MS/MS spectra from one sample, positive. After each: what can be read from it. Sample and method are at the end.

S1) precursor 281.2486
m, 5-25%: 167.1433 [C11H19O+]; 119.0873; 135.1168 [C10H15+]; 153.1305; 205.1988; 98.1052; 193.1622. s, above 25% of base peak: 97.1023 [C7H13+]; 83.0853 [C6H11+]; 81.0699 [C6H9+]; 245.2280 [C18H29+]; 111.1163 [C8H15+]; 95.0848 [C7H11+]; 133.1016 [C10H13+]; 109.1012 [C8H13+]; 165.1305; 263.2409; 147.1160.
What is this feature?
Composition C18H33O2+; not identified further. A better scan would help confirm this. RT 6.9 min.

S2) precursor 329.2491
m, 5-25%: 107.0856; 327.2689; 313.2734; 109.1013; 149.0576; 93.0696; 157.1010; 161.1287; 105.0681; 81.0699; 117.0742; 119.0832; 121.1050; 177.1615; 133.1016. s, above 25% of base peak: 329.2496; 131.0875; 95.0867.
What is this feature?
Composition C22H33O2+; not identified further. RT 6.7 min.

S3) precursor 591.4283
w, below 5%: 171.1201. m, 5-25%: 81.0701 [C6H9+]; 589.4225; 157.1012 [C12H13+]; 429.3703; 161.0956 [C11H13O+]. s, above 25% of base peak: 411.3638 [C29H47O+]; 412.3640.
What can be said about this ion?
Composition C35H59O7+; not identified further. A better scan would help confirm this. RT 6.7 min.

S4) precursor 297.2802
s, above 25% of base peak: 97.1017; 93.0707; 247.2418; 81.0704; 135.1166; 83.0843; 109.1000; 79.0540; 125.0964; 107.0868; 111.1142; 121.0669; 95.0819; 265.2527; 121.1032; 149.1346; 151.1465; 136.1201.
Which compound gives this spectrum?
A weak lead: FA 18:1 methyl ester, C19H36O2, [M+H]+. RT 6.9 min.

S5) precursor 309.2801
m, 5-25%: 165.1652 [C12H21+]; 135.1176 [C10H15+]; 147.1164 [C11H15+]; 123.1161; 149.1342; 91.0545 [C7H7+]; 246.2307; 97.0654 [C6H9O+]. s, above 25% of base peak: 245.2284; 263.2384 [C18H31O+]; 95.0858 [C7H11+]; 83.0856 [C6H11+]; 97.1011 [C7H13+]; 81.0696 [C6H9+]; 109.1010 [C8H13+]; 93.0703 [C7H9+]; 175.1485; 121.1008 [C9H13+].
Annotation?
Composition C20H37O2+; not identified further. Class: Fatty Acyls. RT 6.9 min.

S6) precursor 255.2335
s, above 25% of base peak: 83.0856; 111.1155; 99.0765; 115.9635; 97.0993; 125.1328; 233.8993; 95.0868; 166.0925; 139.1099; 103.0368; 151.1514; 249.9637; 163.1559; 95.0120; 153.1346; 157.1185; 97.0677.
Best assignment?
Tentative composition C16H31O2+. Some main peaks are unassigned, so the spectrum may be mixed. RT 6.6 min.

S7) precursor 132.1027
w, below 5%: 92.9038; 98.0077; 115.9660. m, 5-25%: 88.0077; 117.9579; 114.0906; 97.0045; 109.0205. s, above 25% of base peak: 86.0969 [C5H12N+]; 132.1018 [C6H14NO2+ precursor].
What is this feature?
C6H14NO2+; most likely C6H13NO2 as [M+H]+. No structure assigned. RT 6.6 min.
Chance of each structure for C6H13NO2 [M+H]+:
- Leucine, CC(C)CC(N)C(=O)O: 23%
- none of these: 77%

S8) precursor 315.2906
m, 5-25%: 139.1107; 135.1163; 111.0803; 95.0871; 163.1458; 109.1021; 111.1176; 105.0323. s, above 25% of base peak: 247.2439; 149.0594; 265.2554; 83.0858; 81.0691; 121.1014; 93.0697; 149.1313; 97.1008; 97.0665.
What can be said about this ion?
C19H39O3+; most likely C19H38O3 as [M+H]+. No structure assigned. RT 6.9 min.

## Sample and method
Species: Homo sapiens
Mass spectrometer: maXis
Preparation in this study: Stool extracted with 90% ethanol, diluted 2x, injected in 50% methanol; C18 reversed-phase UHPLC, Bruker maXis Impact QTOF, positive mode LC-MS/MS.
Material: stool
Extract: 90% ethanol
Cesarean delivery: Yes
Clinical group: rotavirus vaccine responder
Treatment: antibiotic use: Never
Dataset: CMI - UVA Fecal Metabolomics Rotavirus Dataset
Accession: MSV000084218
